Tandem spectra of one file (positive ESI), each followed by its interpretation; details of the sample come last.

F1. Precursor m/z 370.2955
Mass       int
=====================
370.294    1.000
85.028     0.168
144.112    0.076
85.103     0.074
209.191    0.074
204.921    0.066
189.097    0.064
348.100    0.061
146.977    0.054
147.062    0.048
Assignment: Ion formula probably C21H40NO4+. Retention time: 3.5 min.

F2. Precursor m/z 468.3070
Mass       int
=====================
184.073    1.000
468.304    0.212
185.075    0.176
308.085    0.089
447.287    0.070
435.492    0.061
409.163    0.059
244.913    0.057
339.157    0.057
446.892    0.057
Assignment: Ion formula probably C22H47NO7P+. Likely class: Glycerophospholipids. Retention time: 3.6 min.
Peaks: 184.073: C5H15NO4P+ | 339.157: C14H28O7P+ | 468.304: precursor

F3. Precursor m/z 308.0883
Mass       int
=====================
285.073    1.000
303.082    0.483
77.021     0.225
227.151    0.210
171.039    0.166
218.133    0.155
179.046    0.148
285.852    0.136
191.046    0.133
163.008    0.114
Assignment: Precursor loses C5H7NO3 to 179.046. By mass alone: 171.039 C6H7N2O4+. Formula: undetermined. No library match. Retention time: 4.1 min.

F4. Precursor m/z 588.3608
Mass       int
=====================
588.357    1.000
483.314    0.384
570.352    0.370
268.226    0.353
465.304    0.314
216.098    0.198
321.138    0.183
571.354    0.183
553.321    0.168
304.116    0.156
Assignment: C27H50N5O9+; most likely C27H49N5O9 as [M+H]+. No structure assigned. Retention time: 3.4 min.
Peaks: 216.098: C8H14N3O4+ | 268.226: C16H30NO2+ | 321.138: C23H17N2+ | 553.321: C27H45N4O8+ | 588.357: precursor
Chance of each structure for C27H49N5O9 [M+H]+: CCCCCCCCCCCCCC(=O)NCC(=O)NC(CO)C(=O)NC(CCC(N)=O)C(=O)NC(CO)C(=O)O (in silico), p=0.10 | none of these, p=0.90

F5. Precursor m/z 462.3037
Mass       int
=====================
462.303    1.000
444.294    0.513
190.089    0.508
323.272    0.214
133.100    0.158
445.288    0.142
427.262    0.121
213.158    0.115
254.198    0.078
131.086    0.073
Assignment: Ion formula probably C27H44NO3S+. Retention time: 3.3 min.
Peaks: 131.086: C10H11+ | 190.089: C8H16NO2S+ | 323.272: C24H35+ | 444.294: C27H42NO2S+ | 462.303: precursor
Chance of each structure for C27H43NO3S [M+H]+: CC(=O)C1CCC2C3CCC4CC(O)C(N5CCSC(C)(C)C5)CC4(C)C3C(=O)CC12C, p=0.15 | CC(=O)C1CCC2C3CCC4CCC(N5CCSC(C)(C)C5)C(O)C4(C)C3C(=O)CC12C, p=0.04 | none of these, p=0.81

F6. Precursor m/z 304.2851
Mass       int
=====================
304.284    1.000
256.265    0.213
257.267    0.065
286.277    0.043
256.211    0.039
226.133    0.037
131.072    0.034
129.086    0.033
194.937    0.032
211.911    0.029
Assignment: Ion formula probably C17H38NO3+. This scan alone may not settle the call. Retention time: 3.3 min.

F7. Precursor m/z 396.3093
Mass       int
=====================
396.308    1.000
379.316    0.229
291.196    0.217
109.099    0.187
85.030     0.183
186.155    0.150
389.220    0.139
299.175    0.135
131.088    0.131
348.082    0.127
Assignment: Ion formula probably C23H42NO4+. This scan alone may not settle the call. Retention time: 3.8 min.

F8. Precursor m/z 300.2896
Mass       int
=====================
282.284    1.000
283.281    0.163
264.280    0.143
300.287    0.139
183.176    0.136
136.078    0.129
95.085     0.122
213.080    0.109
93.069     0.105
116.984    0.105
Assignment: Composition C18H38NO2+; not identified further. Much of the strong signal is not assigned to this ion. Retention time: 3.9 min.

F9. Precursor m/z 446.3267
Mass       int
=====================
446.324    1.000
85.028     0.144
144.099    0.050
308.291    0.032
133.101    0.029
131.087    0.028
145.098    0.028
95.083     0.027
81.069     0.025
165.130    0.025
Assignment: Composition C27H44NO4+; not identified further. Retention time: 4.1 min.

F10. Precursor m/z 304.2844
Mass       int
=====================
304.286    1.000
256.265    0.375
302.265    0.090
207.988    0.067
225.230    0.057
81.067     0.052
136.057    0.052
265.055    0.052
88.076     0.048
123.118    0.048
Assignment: Ion formula probably C17H38NO3+. This scan alone may not settle the call. Retention time: 3.4 min.

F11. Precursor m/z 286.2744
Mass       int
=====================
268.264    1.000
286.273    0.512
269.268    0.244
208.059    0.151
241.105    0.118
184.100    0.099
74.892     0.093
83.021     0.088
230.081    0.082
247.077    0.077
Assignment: Ion formula probably C17H36NO2+. Retention time: 3.4 min.
Peaks: 268.264: C17H34NO+ | 286.273: precursor
Chance of each structure for C17H35NO2 [M+H]+: 3-dehydro-15-methylhexadecasphinganine, CC(C)CCCCCCCCCCCC(=O)C(N)CO, p=0.08 | none of these, p=0.92

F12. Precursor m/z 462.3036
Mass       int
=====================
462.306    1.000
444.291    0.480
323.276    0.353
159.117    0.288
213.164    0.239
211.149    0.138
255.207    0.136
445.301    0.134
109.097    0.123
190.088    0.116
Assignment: Precursor loses H2O to 444.291. By mass alone: 159.117 C12H15+. Formula: undetermined. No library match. Retention time: 3.3 min.

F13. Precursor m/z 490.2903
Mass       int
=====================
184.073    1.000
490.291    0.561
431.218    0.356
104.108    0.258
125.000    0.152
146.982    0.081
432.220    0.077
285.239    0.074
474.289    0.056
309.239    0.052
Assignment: Ion formula probably C22H46NNaO7P+. Retention time: 3.7 min.
Peaks: 104.108: C5H14NO+ | 146.982: C2H5NaO4P+ | 309.239: C17H34NaO3+ | 490.291: precursor

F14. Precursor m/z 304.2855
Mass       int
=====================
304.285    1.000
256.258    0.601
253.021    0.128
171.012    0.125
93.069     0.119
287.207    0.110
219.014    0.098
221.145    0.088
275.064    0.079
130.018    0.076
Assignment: Ion formula probably C17H38NO3+. This scan alone may not settle the call. Retention time: 3.4 min.

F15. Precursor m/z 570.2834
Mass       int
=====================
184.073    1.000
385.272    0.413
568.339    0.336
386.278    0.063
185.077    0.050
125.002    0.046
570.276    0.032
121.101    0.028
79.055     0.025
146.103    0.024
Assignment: C28H45NO9P+; most likely C28H44NO9P as [M+H]+. No structure assigned. Likely class: Glycerophospholipids. Retention time: 4.1 min.
Peaks: 184.073: C5H15NO4P+ | 570.276: precursor

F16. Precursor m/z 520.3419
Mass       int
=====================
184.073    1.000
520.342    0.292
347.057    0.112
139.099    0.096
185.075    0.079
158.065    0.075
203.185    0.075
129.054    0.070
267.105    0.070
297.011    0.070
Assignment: C26H51NO7P+; most likely C26H50NO7P as [M+H]+. No structure assigned. Likely class: Glycerophospholipids. This scan alone may not settle the call. Retention time: 4.0 min.
Peaks: 129.054: C6H9O3+ | 184.073: C5H15NO4P+ | 520.342: precursor

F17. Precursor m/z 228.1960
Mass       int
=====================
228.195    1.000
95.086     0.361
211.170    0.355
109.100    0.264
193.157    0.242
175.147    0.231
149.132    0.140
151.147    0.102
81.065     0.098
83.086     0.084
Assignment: [M+H]+ of C13H25NO2, probably 1-(heptan-2-ylamino)cyclopentane-1-carboxylic acid, CCCCCC(C)NC1(C(=O)O)CCCC1. Retention time: 3.0 min.

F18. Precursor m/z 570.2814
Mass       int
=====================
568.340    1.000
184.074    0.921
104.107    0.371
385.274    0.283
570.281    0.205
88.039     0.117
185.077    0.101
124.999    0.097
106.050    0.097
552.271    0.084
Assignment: Composition C28H45NO9P+; not identified further. Likely class: Glycerophospholipids. Retention time: 4.1 min.
Peaks: 88.039: C3H6NO2+ | 104.107: C5H14NO+ | 106.050: C3H8NO3+ | 124.999: C2H6O4P+ | 184.074: C5H15NO4P+ | 385.274: C25H37O3+ | 552.271: C28H43NO8P+ | 570.281: precursor

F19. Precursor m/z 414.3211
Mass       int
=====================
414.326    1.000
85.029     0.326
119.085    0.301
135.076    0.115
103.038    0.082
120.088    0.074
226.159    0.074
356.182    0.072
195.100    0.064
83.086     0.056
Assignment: By mass alone: 119.085 C9H11+, 85.029 C4H5O2+, 83.086 C6H11+. Formula: undetermined. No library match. Retention time: 3.5 min.

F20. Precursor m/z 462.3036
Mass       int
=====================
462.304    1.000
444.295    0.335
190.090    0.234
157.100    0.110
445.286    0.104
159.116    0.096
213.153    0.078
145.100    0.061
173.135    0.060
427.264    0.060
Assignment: By mass alone: 159.116 C12H15+. Formula: undetermined. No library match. Retention time: 3.3 min.

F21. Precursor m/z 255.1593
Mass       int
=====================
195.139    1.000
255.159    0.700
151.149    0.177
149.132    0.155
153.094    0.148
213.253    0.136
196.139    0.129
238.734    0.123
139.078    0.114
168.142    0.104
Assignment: Ion formula probably C14H23O4+. This scan alone may not settle the call. Retention time: 3.1 min.

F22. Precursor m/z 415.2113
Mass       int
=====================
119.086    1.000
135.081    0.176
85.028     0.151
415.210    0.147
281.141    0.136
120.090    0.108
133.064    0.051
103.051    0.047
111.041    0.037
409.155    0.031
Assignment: C24H31O6+; most likely C24H30O6 as [M+H]+. No structure assigned. Retention time: 3.9 min.
Peaks: 85.028: C4H5O2+ | 119.086: C9H11+ | 133.064: C9H9O+ | 415.210: precursor

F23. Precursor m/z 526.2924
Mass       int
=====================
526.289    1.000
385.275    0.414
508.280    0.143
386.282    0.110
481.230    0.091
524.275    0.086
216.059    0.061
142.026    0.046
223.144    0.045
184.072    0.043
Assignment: Composition C27H45NO7P+; not identified further. Retention time: 4.2 min.

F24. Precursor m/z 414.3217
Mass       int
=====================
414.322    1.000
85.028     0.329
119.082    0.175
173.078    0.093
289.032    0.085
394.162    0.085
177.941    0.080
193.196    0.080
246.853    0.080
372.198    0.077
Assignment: Ion formula probably C23H44NO5+. Retention time: 3.5 min.

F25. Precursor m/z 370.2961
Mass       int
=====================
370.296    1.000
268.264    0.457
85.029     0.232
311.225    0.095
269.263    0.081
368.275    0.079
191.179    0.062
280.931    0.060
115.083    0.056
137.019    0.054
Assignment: Composition C21H40NO4+; not identified further. This scan alone may not settle the call. Retention time: 3.5 min.

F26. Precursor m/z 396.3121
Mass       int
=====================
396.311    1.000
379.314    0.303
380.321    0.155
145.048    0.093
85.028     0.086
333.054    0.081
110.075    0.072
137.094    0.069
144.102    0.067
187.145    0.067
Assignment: Ion formula probably C23H42NO4+. This scan alone may not settle the call. Retention time: 3.8 min.

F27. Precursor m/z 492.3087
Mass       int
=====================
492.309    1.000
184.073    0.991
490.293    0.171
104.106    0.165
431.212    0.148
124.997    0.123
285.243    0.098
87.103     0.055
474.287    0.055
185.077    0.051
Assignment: Probably LPC 16:2, C24H46NO7P, as [M+H]+. Retention time: 3.7 min.
Peaks: 104.106: C5H14NO+ | 184.073: C5H15NO4P+ | 285.243: C17H33O3+ | 492.309: precursor

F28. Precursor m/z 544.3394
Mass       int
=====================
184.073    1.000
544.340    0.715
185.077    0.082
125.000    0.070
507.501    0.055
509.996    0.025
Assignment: Tentatively the lipid LPC 20:4 (C28H50NO7P, [M+H]+). This scan alone may not settle the call. Retention time: 4.1 min.
Peaks: 125.000: C2H6O4P+ | 184.073: C5H15NO4P+ | 544.340: precursor

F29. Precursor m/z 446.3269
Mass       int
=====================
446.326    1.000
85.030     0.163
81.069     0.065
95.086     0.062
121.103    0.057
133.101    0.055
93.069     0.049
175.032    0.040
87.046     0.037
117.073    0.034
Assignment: Ion formula probably C27H44NO4+. Retention time: 4.1 min.

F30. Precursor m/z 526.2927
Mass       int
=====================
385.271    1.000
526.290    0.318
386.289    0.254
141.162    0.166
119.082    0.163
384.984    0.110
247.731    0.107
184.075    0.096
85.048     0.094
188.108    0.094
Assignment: Composition C27H45NO7P+; not identified further. Retention time: 4.1 min.

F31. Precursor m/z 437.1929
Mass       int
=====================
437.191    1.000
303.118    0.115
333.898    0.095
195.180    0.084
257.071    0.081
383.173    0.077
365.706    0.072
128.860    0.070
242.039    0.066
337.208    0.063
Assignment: Composition C24H30NaO6+; not identified further. This ion alone may not settle the call. Retention time: 3.9 min.

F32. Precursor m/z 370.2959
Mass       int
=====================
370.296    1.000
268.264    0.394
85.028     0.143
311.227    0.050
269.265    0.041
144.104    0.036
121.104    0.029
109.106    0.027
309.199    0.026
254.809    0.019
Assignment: Composition C21H40NO4+; not identified further. This scan alone may not settle the call. Retention time: 3.6 min.
Peaks: 85.028: C4H5O2+ | 268.264: C17H34NO+ | 370.296: precursor

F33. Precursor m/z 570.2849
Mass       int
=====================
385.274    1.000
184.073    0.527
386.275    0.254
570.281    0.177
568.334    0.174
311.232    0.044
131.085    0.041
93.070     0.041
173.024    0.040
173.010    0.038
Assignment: Probably LPS 22:6, C28H44NO9P, as [M+H]+. Retention time: 4.0 min.
Peaks: 93.070: C7H9+ | 131.085: C10H11+ | 184.073: C5H15NO4P+ | 385.274: C25H37O3+ | 570.281: precursor

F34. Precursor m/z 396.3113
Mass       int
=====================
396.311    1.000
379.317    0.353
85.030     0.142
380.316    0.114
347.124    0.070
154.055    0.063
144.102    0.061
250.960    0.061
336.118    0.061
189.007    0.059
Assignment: Ion formula probably C23H42NO4+. This scan alone may not settle the call. Retention time: 3.8 min.

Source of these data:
Acquired on: maXis
Study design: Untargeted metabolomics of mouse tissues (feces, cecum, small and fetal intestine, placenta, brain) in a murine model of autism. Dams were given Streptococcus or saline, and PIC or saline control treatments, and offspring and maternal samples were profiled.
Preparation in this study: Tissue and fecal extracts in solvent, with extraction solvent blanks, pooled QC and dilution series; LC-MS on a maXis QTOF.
Run type: pooled QC
Data set: CalTech murine model autism study
Tags: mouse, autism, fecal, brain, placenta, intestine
